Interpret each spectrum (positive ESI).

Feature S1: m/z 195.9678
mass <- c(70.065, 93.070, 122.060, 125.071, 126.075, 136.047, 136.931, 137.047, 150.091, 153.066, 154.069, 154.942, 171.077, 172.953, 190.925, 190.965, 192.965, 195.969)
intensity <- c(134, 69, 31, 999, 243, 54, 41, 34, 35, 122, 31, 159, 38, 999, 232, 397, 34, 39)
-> Likely inorganic or metal-containing ion. This scan alone may not settle the call. (p = 0.78). RT = 250 s

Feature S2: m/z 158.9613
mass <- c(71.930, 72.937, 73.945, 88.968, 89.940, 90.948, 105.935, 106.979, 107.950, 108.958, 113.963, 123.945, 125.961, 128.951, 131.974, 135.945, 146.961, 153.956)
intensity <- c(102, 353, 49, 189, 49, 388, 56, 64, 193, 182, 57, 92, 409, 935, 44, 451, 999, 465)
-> Likely inorganic or metal-containing ion. (p = 0.80). RT = 256 s

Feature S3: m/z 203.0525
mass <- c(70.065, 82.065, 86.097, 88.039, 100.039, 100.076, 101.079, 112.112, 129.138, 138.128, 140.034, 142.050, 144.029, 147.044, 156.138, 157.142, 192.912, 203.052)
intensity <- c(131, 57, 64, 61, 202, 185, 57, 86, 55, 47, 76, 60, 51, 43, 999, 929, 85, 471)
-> Fragments with one fitting formula: 100.039 C4H6NO2+, 82.065 C5H8N+. RT = 260 s

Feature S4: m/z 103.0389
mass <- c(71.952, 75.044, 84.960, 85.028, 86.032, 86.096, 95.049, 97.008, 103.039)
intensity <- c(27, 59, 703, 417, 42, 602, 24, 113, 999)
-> Losses from the precursor: H2O to 85.028. Fragments with one fitting formula: 85.028 C4H5O2+, 75.044 C3H7O2+. RT = 264 s

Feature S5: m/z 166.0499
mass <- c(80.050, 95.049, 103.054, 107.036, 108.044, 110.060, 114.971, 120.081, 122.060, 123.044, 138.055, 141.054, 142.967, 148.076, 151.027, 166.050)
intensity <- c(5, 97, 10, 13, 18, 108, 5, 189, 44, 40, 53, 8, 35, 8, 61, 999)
assignment <- c(NA, "C6H7O+ loss of C2HNO2", NA, NA, "C6H6NO+ loss of C2H2O2", "C6H8NO+ loss of C2O2", NA, NA, "C7H8NO+ loss of CO2", "C7H7O2+ loss of HNCO", "C7H8NO2+ loss of CO", NA, NA, NA, "C7H5NO3+•", "C8H8NO3+ precursor")
-> C8H8NO3+; most likely C8H7NO3 as [M+H]+. No structure assigned. (p = 0.88). RT = 268 s.
Possible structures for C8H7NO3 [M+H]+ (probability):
- Coixol, COc1ccc2nc(O)oc2c1 (0.46)
- 5-methoxy-3H-1,3-benzoxazol-2-one, COc1ccc2oc(=O)[nH]c2c1 (0.11)
- something else (0.43)

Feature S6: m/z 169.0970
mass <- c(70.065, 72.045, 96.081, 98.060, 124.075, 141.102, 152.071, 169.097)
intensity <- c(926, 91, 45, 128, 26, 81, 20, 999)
assignment <- c("C4H8N+ pyrrolinium (proline/pyrrolidine immonium)", "C3H6NO+ loss of C5H7NO", "C6H10N+ loss of C2H3NO2", "C5H8NO+ loss of C3H5NO", NA, "C7H13N2O+ loss of CO", NA, "C8H13N2O2+ precursor")
-> Likely Cyclo(-Ala-Pro), CC1N=C(O)C2CCCN2C1=O (C8H12N2O2, [M+H]+). (p = 0.71). RT = 270 s.
Possible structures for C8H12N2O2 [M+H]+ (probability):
- Cyclo(-Ala-Pro), CC1N=C(O)C2CCCN2C1=O (0.71)
- something else (0.29)

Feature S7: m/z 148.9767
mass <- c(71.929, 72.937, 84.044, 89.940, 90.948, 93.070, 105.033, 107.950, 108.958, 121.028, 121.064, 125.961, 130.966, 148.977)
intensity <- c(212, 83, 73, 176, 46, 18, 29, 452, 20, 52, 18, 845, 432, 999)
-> Probably not a sample metabolite as such: iron adduct ion, FeC2H7NO3+. (p = 0.97). RT = 273 s

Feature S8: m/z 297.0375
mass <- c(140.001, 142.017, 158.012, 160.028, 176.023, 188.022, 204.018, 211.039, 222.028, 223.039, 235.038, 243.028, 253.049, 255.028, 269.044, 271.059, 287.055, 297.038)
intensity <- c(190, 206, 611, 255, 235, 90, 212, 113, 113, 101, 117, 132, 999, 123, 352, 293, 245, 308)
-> Losses from the precursor: CO to 269.044, CO2 to 253.049. RT = 274 s

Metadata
Organism or sample type: Ampelomyces
Acquired on: Q Exactive
This injection: extract: methanol-water (1:1); method: Scherzo column, positive ESI, Q Exactive; material: fungal Filtrate
Data set: Tomato Endophyte Positive Mode
Tags: Tomato, Endophyte
